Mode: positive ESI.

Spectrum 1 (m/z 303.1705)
67.055 (0.014)
81.070 (0.027)
90.977 (0.040)
95.086 (0.026)
109.102 (0.018)
120.081 (0.017)
121.102 (0.017)
124.076 (0.219) "C7H10NO+ loss of C10H13NO2"
125.079 (0.015)
135.117 (0.018)
138.092 (0.027)
149.096 (0.383) "C10H13O+ loss of C7H10N2O2"
175.039 (0.014)
180.102 (1.000) "C10H14NO2+ loss of C7H9NO"
181.106 (0.106)
249.076 (0.017)
287.201 (0.014)
303.171 (0.027) "C17H23N2O3+ precursor"
What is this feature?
Ion formula probably C17H23N2O3+. Confidence 0.53. It comes off at 252 s.

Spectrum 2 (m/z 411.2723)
69.070 (0.035) "C5H9+"
81.070 (0.062) "C6H9+"
93.070 (0.045) "C7H9+"
95.086 (0.061) "C7H11+"
105.070 (0.044) "C8H9+"
107.086 (0.043) "C8H11+"
121.101 (0.039) "C9H13+"
133.102 (0.052) "C10H13+"
145.102 (0.036) "C11H13+"
151.112 (0.035) "C10H15O+"
155.070 (0.032) "C8H11O3+"
175.148 (0.033) "C13H19+"
255.069 (0.038)
269.048 (0.106)
286.144 (0.033)
325.111 (0.038)
351.251 (0.123) "C19H36NaO4+ loss of C2H4O2"
411.272 (1.000) "C21H40NaO6+ precursor"
Best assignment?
Ion formula probably C21H40NaO6+. This ion alone may not settle the call. Confidence 0.79. It comes off at 254 s.

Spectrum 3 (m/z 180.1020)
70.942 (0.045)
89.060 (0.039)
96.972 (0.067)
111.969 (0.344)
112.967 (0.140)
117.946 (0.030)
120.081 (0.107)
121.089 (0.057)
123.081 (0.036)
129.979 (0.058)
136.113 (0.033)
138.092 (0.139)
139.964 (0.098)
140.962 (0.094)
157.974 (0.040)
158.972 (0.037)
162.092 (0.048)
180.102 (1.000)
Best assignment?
Composition C10H14NO2+; not identified further. It comes off at 255 s.

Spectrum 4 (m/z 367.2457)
69.070 (0.086) "C5H9+"
79.054 (0.068) "C6H7+"
81.034 (0.103) "C5H5O+"
81.070 (0.121) "C6H9+"
91.887 (0.061)
93.070 (0.073) "C7H9+"
95.086 (0.130) "C7H11+"
105.070 (0.066) "C8H9+"
107.086 (0.096) "C8H11+"
121.102 (0.117) "C9H13+"
131.086 (0.096) "C10H11+"
133.102 (0.078) "C10H13+"
135.117 (0.069) "C10H15+"
145.102 (0.084) "C11H13+"
159.117 (0.094) "C12H15+"
177.128 (0.070) "C12H17O+ loss of C7H19NaO4"
275.201 (0.064) "C18H27O2+ loss of CH9NaO3"
367.246 (1.000) "C19H36NaO5+ precursor"
What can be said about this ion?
C19H36NaO5+; most likely C19H36O5 as [M+Na]+. No structure assigned. This ion alone may not settle the call. Confidence 0.81. It comes off at 259 s.

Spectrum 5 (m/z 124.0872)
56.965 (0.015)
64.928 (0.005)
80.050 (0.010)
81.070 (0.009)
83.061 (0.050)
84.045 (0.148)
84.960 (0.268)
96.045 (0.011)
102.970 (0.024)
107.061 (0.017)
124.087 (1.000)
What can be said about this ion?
Ion formula probably C6H10N3+. The call may need more than this one scan. It comes off at 254 s.

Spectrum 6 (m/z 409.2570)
79.055 (0.023) "C6H7+"
81.070 (0.037) "C6H9+"
93.070 (0.030) "C7H9+"
99.044 (0.028) "C5H7O2+"
107.086 (0.023) "C8H11+"
133.102 (0.021) "C10H13+"
135.117 (0.028) "C10H15+"
149.133 (0.022) "C11H17+"
151.112 (0.028) "C10H15O+"
253.141 (0.080) "C12H22NaO4+ loss of C9H16O2"
279.157 (0.022) "C14H24NaO4+ loss of C7H14O2"
283.151 (0.028) "C13H24NaO5+ loss of C8H14O"
293.211 (0.033) "C18H29O3+ loss of C3H9NaO3"
349.235 (0.133) "C19H34NaO4+ loss of C2H4O2"
350.239 (0.027)
351.251 (0.040) "C19H36NaO4+ loss of C2H2O2"
391.247 (0.026) "C21H36NaO5+ loss of H2O"
409.257 (1.000) "C21H38NaO6+ precursor"
What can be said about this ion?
Ion formula probably C21H38NaO6+. A better scan would help confirm this. Confidence 0.61. It comes off at 248 s.

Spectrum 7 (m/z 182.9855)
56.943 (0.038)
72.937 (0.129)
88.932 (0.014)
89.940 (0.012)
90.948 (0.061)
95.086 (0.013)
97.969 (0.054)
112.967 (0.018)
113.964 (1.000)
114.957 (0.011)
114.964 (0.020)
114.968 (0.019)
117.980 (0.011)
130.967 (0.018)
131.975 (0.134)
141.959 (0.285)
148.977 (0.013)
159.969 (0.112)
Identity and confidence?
Likely inorganic or metal-containing ion. Confidence 0.80. It comes off at 259 s.

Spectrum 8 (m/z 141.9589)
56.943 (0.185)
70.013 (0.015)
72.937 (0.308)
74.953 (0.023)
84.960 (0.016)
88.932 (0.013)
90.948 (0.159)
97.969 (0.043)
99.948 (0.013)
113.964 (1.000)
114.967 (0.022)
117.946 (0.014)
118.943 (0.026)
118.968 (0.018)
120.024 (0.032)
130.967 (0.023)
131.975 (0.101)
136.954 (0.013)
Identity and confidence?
Likely inorganic or metal-containing ion. Confidence 0.80. It comes off at 251 s.

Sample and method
Organism or sample type: Homo sapiens
Mass spectrometer: Q Exactive
Material form: lyophilized
Extract: methanol-water (1:1)
Treatment: omnivore diet
Method: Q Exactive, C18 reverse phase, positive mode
Material: feces
Study: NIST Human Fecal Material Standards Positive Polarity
